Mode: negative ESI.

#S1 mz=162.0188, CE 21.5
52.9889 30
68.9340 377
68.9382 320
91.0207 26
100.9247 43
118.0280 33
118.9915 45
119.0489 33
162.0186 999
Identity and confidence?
Reads as inorganic or metal-containing ion. tR 1851 s.

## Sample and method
Organism: Solanum lycopersicum
MS platform: Thermo Q Exactive Plus Orbitrap
Study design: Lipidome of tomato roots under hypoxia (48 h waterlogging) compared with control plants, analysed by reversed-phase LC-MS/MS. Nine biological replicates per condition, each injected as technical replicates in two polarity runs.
Method: C30 reversed phase, negative mode
Material: roots
Strain: Moneymaker
Treatment: control (no waterlogging)
Extract: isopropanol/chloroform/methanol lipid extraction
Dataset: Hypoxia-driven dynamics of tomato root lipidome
